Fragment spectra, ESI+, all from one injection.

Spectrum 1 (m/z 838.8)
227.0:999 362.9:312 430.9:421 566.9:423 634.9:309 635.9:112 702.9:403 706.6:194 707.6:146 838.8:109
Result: Likely salt cluster ion: C12H8O20F6Na11+. (p = 0.92). RT = 11.9 min

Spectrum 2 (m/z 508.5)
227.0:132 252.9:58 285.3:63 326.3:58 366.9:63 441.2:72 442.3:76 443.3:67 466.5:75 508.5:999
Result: Best ion formula, uncertain: C34H70NO+. A better scan would help confirm this. RT = 11.5 min

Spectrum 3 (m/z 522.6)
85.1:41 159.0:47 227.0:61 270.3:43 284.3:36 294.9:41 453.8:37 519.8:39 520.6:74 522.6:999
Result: Best ion formula, uncertain: C36H76N+. RT = 12.4 min

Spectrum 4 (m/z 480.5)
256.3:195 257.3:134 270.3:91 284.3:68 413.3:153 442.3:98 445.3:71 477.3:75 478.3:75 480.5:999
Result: Best ion formula, uncertain: C32H66NO+. A better scan would help confirm this. RT = 11.9 min

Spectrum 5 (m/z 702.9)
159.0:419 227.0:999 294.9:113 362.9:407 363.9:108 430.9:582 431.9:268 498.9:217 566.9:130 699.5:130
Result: Likely salt cluster ion: C10H6O16F6Na9+. (p = 0.91). RT = 11.8 min

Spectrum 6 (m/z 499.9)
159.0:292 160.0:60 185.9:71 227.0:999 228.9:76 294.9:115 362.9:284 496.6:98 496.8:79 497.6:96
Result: Reads as inorganic or metal-containing ion. (p = 0.80). RT = 12.4 min

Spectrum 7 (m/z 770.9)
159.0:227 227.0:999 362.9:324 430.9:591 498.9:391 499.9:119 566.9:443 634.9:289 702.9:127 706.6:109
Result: Likely salt cluster ion: C11H7O18F6Na10+. (p = 0.90). RT = 12.3 min

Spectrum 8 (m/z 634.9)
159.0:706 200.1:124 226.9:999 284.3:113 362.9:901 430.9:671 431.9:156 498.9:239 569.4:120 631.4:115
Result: Reads as inorganic or metal-containing ion. (p = 0.80). RT = 12.3 min

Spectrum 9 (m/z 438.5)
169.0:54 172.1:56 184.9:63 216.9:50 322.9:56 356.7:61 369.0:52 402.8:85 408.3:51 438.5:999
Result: Best ion formula, uncertain: C30H64N+. A better scan would help confirm this. RT = 11.5 min

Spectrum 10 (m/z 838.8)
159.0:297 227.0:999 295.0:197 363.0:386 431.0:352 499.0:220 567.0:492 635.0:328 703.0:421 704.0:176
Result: Likely salt cluster ion: C12H8O20F6Na11+. A better scan would help confirm this. (p = 0.73). RT = 11.4 min

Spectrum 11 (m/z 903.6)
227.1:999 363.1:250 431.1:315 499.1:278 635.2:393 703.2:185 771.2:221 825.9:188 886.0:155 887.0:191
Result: Tentatively C=Cc1c(C)c2cc3nc(c4c5nc(cc6[nH]c(cc1[nH]2)c(C)c6CC)C(C)=C5C(=O)OC4(O)C(=O)OC)C(CCC(=O)OCC=C(C)CCCC(C)CCCC(C)CCCC(C)C)C3C or a related isomer (C55H74N4O7, [M+H]+). A better scan would help confirm this. (p = 0.57). RT = 12.0 min.
Possible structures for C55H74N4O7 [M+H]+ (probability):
C=Cc1c(C)c2cc3nc(c4c5nc(cc6[nH]c(cc1[nH]2)c(C)c6CC)C(C)=C5C(=O)OC4(O)C(=O)OC)C(CCC(=O)OCC=C(C)CCCC(C)CCCC(C)CCCC(C)C)C3C (0.57)
something else (0.43)

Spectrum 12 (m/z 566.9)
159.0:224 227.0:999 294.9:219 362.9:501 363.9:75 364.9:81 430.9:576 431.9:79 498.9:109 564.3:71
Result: Reads as inorganic or metal-containing ion. (p = 0.80). RT = 11.6 min

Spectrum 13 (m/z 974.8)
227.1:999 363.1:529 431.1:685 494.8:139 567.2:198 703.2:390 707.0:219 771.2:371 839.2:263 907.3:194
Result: Best ion formula, uncertain: C63H108NO6+. RT = 12.0 min

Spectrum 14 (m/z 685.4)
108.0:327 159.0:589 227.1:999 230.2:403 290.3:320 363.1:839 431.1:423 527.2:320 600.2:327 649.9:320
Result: Composition C42H63NaO4P+; not identified further. Another ion of the same compound would help confirm this. RT = 12.0 min

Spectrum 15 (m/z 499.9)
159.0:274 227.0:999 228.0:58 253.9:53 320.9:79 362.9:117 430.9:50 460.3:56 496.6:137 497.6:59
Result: Reads as inorganic or metal-containing ion. (p = 0.80). RT = 11.6 min

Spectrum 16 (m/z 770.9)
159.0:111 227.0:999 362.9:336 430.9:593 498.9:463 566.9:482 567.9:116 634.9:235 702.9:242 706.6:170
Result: Likely salt cluster ion: C11H7O18F6Na10+. (p = 0.90). RT = 11.8 min

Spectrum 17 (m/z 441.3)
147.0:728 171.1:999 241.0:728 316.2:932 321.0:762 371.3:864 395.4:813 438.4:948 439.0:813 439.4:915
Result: Best ion formula, uncertain: C26H42NaO4+. A better scan would help confirm this. RT = 11.4 min

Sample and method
Organism or sample type: Cyanobacteria
Acquired on: maXis
Preparation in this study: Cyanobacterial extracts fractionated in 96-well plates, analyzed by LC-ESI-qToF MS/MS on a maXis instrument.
Method: LC-ESI-qToF MS/MS, maXis
Title: Cyanobacteria
MassIVE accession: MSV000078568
